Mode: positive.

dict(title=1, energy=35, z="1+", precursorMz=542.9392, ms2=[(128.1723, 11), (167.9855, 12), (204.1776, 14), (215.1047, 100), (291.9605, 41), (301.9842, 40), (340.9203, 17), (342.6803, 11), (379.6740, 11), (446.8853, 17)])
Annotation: Likely inorganic or metal-containing ion. Eluted at 1401 s.

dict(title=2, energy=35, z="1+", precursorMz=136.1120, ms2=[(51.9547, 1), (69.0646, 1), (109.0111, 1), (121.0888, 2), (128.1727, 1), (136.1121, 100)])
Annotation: Ion formula C9H14N+; adduct and structure open. Eluted at 1404 s.

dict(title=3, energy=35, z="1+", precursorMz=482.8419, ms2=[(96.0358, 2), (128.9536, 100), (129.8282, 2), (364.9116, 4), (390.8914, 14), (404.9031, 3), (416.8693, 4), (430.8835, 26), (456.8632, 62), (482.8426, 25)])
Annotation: Likely inorganic or metal-containing ion. Eluted at 1423 s.

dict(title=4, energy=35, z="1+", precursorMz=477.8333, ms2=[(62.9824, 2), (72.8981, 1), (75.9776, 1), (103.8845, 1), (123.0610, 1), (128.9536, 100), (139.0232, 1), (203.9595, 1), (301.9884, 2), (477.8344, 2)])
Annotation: Likely inorganic or metal-containing ion. Eluted at 1426 s.

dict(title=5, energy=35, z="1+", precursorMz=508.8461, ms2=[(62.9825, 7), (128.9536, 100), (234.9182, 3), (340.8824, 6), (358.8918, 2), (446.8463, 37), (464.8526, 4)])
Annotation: Likely inorganic or metal-containing ion. Eluted at 1435 s.

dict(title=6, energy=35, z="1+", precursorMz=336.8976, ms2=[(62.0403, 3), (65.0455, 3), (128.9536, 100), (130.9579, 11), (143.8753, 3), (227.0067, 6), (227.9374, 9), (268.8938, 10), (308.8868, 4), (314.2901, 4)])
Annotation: Likely inorganic or metal-containing ion. Eluted at 1441 s.

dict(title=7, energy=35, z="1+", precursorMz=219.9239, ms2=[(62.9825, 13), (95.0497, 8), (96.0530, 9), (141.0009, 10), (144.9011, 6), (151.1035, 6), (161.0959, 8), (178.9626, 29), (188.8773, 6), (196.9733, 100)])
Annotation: Likely inorganic or metal-containing ion. Eluted at 1443 s.

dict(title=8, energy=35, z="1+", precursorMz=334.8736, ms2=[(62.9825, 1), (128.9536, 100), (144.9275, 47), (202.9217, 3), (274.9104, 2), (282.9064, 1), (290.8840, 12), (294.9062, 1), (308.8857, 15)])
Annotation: Likely inorganic or metal-containing ion. Eluted at 1485 s.

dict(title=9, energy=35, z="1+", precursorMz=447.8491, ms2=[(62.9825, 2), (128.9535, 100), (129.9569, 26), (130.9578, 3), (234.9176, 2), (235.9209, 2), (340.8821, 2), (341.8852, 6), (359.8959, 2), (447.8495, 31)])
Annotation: Likely inorganic or metal-containing ion. Eluted at 1487 s.

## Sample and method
Mass spectrometer: Q Exactive
Method: HILIC positive mode DDA
Latitude and longitude as deposited: 48.15 N, 123.01 W
Time: 96 hours
Treatment: 13C7,15N-labelled homarine
Material: marine particulate matter on filter
Dose: 90 nM
Setting: Puget Sound seawater, 8 m depth, summer
Dataset: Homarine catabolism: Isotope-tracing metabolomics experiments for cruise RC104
